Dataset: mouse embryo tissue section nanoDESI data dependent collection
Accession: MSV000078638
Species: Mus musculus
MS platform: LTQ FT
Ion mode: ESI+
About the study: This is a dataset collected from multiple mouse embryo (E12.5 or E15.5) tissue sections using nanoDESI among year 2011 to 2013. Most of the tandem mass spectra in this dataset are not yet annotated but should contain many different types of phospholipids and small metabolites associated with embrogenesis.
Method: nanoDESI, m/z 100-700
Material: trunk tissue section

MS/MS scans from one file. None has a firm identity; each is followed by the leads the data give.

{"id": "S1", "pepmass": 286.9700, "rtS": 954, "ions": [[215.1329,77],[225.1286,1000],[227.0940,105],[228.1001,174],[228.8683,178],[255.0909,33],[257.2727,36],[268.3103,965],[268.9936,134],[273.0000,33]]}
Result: Best ion formula, uncertain: C12H9Cl2O2S+. Much of the strong signal is not assigned to this ion.

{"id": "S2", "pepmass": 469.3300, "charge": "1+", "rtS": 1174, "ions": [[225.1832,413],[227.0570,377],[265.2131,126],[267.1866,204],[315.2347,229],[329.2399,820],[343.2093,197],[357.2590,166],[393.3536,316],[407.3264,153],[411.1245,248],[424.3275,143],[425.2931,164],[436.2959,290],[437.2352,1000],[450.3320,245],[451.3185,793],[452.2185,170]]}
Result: Best ion formula, uncertain: C30H45O4+. Much of the strong signal is not assigned to this ion.

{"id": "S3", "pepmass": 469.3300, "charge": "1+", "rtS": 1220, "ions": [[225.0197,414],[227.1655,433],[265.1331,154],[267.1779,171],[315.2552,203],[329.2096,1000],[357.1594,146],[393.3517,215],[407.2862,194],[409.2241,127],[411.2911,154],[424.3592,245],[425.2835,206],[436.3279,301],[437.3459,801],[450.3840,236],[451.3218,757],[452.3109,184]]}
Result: Best ion formula, uncertain: C30H45O4+.
